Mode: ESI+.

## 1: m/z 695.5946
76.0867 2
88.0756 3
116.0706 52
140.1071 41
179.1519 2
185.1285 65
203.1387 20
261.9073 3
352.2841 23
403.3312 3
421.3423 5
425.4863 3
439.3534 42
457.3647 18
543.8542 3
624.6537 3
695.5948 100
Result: By mass alone: 116.0706 C5H10NO2+, 88.0756 C4H10NO+. Tentative formulas, best first: C41H79N2O6+ (score 0.30, explains 83%). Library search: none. It comes off at 1216 s.

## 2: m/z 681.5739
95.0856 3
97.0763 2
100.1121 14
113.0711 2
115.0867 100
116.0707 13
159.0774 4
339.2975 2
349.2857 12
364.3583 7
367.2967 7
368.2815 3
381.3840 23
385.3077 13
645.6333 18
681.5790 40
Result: Tentative composition C40H77N2O6+. Likely class: Carboxylic acids and derivatives. This scan alone may not settle the call. Confidence 0.74. It comes off at 1216 s.
Candidates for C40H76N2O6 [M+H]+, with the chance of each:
26% CCCCCCCCCCCCCC(CC(=O)NC(CCCN)C(=O)O)OC(=O)CC(O)CCCCCCCC1CC1CCCCCC
14% CCCCCCCCCCCCCC(CC(=O)NC(CCCN)C(=O)O)OC(=O)C(O)CCCCCCCCC1CC1CCCCCC
60% not listed

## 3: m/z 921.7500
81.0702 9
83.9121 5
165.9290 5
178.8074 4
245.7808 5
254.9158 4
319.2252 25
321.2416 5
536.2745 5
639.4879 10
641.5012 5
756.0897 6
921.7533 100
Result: Tentative composition C57H102NaO7+. This scan alone may not settle the call. It comes off at 1216 s.

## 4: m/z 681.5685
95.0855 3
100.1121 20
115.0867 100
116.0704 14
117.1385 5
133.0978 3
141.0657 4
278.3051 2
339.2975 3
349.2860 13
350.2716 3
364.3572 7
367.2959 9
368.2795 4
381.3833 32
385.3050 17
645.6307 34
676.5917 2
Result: By mass alone: 116.0704 C5H10NO2+, 115.0867 C5H11N2O+, 100.1121 C6H14N+. Formula: undetermined. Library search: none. It comes off at 1217 s.

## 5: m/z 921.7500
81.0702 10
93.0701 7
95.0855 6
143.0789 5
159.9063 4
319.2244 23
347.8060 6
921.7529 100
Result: Tentative composition C57H102NaO7+. It comes off at 1217 s.

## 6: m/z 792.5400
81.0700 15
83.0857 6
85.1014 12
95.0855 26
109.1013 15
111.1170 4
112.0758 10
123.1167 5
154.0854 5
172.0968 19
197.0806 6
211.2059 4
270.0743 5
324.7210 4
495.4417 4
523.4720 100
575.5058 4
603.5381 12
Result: Tentatively CCCCCCCCCCCCCCCC(=O)OCC(COP(=O)(O)OCCNC(=O)CCC(=O)O)OC(=O)CCCCCCCCCCCCCCC or a related isomer (C41H78NO11P, [M+H]+). Confidence 0.51. It comes off at 1218 s.

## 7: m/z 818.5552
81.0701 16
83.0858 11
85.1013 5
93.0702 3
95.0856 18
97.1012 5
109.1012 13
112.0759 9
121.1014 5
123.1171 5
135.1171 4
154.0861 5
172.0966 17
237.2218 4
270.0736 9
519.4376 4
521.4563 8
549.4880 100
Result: By mass alone: 121.1014 C9H13+, 109.1012 C8H13+, 95.0856 C7H11+, 83.0858 C6H11+, 81.0701 C6H9+. Formula: undetermined. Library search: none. It comes off at 1219 s.

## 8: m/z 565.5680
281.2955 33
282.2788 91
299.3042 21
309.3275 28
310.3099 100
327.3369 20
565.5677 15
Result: Tentatively N-[2-(hexadecanoylamino)ethyl]octadecanamide, CCCCCCCCCCCCCCCCCC(=O)NCCNC(=O)CCCCCCCCCCCCCCC or a related isomer (C36H72N2O2, [M+H]+). Likely class: Fatty Acyls. Confidence 0.51. It comes off at 1220 s.
Candidates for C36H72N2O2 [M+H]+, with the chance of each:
51% N-[2-(hexadecanoylamino)ethyl]octadecanamide, CCCCCCCCCCCCCCCCCC(=O)NCCNC(=O)CCCCCCCCCCCCCCC
49% not listed

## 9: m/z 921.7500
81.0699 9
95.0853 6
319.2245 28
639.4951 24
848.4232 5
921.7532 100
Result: Tentative composition C57H102NaO7+. It comes off at 1221 s.

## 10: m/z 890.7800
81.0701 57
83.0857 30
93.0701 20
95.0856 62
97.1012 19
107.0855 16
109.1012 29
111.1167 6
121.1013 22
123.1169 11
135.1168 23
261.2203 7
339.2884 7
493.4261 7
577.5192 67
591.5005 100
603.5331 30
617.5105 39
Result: Tentative composition C55H104NO7+. It comes off at 1221 s.

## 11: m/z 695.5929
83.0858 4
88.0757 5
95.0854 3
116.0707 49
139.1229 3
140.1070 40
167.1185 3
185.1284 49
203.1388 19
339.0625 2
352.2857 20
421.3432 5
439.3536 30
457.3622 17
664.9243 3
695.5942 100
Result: By mass alone: 167.1185 C9H15N2O+, 116.0707 C5H10NO2+, 95.0854 C7H11+, 88.0757 C4H10NO+, 83.0858 C6H11+. Tentative formulas, best first: C41H79N2O6+ (score 0.28, explains 97%). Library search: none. It comes off at 1222 s.

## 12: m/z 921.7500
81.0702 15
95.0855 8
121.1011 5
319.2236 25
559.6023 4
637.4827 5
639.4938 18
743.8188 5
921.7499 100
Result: Tentative composition C57H102NaO7+. It comes off at 1223 s.

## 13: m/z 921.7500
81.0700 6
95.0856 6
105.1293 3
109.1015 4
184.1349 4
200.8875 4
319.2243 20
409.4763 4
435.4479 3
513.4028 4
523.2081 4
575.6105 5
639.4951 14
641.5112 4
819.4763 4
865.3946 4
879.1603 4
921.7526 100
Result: Tentative composition C57H102NaO7+. It comes off at 1224 s.

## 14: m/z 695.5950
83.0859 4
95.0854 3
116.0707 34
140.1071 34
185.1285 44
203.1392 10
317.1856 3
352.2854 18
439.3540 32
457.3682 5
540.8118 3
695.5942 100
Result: By mass alone: 116.0707 C5H10NO2+, 95.0854 C7H11+, 83.0859 C6H11+. Tentative formulas, best first: C41H79N2O6+ (score 0.22, explains 90%). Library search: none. It comes off at 1225 s.

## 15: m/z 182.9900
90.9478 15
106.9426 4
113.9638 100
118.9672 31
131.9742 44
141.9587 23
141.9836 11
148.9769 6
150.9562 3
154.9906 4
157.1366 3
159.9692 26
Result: Likely inorganic or metal-containing ion. Confidence 0.80. It comes off at 1225 s.

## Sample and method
Sample origin: Serratia plymuthica
MS platform: Q-Exactive
Preparation in this study: Extracts from PDA agar plates; untargeted LC-MS/MS on a Q-Exactive.
Run details: treatment: monoculture; medium: PDA agar
Study: Fusarium - Serratia Interaction
